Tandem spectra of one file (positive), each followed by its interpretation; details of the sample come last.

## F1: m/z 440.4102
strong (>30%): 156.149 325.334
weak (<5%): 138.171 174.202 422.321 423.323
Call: Composition C27H54NO3+; not identified further. This scan alone may not settle the call. Observed at 1109 s.

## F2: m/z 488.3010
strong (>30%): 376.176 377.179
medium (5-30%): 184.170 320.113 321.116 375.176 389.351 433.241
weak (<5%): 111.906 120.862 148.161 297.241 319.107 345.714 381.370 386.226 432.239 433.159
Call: Composition C29H44O4P+; not identified further. What was isolated is the M+1 isotope of that ion. Observed at 336 s.

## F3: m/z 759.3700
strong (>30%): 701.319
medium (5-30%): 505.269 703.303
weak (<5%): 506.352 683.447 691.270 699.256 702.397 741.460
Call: Unknown. Observed at 631 s.

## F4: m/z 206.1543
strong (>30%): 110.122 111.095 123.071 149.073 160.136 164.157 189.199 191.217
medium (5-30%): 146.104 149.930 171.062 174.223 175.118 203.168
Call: Ion formula probably C13H20NO+. Observed at 223 s.

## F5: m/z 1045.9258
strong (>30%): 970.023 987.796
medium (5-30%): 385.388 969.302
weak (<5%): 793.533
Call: Ion formula probably C61H126N2O8P+. Observed at 1693 s.

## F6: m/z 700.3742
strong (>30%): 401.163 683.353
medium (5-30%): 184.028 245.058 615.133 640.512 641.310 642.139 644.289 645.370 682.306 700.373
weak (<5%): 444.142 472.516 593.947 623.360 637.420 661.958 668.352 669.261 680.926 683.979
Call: Ion formula probably C39H50N5O7+. This scan alone may not settle the call. Observed at 514 s.

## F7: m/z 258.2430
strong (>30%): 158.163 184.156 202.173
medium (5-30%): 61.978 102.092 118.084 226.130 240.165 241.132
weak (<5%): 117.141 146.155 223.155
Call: Ion formula probably C15H32NO2+. Much of the strong signal is not assigned to this ion. Observed at 224 s.

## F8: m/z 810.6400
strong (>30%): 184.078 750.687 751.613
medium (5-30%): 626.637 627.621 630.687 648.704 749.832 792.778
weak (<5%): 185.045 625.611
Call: Ion formula probably C47H89NO7P+. Much of the strong signal is not assigned to this ion. Observed at 1251 s.

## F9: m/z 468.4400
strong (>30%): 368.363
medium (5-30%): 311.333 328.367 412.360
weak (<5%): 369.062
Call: Ion formula probably C29H58NO3+. This scan alone may not settle the call. Confidence 0.67. Observed at 1070 s.
Annotated peaks: 311.333 = C21H43O+ (C8H15NO2 lost)

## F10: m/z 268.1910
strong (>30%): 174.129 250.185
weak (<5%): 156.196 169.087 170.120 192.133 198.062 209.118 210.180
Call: Likely formula C15H25NO3 ([M+H]+, ion C15H26NO3+). Observed at 211 s.

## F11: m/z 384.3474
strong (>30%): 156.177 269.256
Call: Ion formula probably C23H46NO3+. Observed at 737 s.

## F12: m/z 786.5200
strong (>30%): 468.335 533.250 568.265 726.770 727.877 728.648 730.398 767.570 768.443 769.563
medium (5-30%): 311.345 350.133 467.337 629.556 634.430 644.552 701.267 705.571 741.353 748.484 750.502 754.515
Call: Mass differences fit 2 H2O to 750.502. Observed at 668 s.

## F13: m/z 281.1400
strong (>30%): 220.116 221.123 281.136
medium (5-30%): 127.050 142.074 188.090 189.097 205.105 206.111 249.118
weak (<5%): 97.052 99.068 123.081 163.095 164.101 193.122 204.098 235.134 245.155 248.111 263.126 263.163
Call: Ion formula probably C15H21O5+. This spectrum alone may not be enough to confirm it. Much of the strong signal is not assigned to this ion. Observed at 184 s.

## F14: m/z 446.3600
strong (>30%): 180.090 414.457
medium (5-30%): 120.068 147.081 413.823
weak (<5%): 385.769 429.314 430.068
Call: Composition C28H48NO3+; not identified further. This scan alone may not settle the call. Much of the strong signal is not assigned to this ion. Observed at 809 s.

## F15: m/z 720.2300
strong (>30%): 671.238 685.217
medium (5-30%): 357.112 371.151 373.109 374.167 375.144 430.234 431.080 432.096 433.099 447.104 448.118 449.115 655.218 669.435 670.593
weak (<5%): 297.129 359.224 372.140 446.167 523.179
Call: Tentative formulas, best first: C37H38NO14+ (score 0.10, explains 90%). Observed at 909 s.

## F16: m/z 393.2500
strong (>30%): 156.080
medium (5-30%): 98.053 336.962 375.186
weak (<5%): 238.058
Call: Ion formula probably C20H33N4O4+. Confidence 0.79. Observed at 206 s.
Annotated peaks: 156.080 = C11H10N+

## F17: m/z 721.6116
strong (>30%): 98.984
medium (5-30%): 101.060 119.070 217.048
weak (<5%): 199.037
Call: Small ions: 119.070 C5H11O3+. Tentative formulas, best first: C41H86O7P+ (score 0.45, explains 100%). Observed at 1465 s.

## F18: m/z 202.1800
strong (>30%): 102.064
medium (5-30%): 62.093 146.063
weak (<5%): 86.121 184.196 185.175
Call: Ion formula probably C11H24NO2+. Much of the strong signal is not assigned to this ion. Observed at 181 s.

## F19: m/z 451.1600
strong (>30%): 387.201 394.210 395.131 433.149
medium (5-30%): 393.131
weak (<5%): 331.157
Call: Mass differences fit H2O to 433.149. Tentative formulas, best first: C21H25F2N4O3S+ (score 0.11, explains 82%). Observed at 307 s.

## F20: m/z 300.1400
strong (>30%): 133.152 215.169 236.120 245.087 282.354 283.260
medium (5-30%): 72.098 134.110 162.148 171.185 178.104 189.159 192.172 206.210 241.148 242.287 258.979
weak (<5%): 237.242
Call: Small ions: 162.148 C8H20NO2+. Observed at 1839 s.

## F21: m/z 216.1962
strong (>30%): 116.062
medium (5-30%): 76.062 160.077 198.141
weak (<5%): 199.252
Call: Ion formula probably C12H26NO2+. Observed at 180 s.

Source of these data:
Sample origin: Homo sapiens
Acquired on: LTQ Velos ETD
Material: cerebrospinal fluid
Method: LC-MS/MS lipidomics, positive mode
Clinical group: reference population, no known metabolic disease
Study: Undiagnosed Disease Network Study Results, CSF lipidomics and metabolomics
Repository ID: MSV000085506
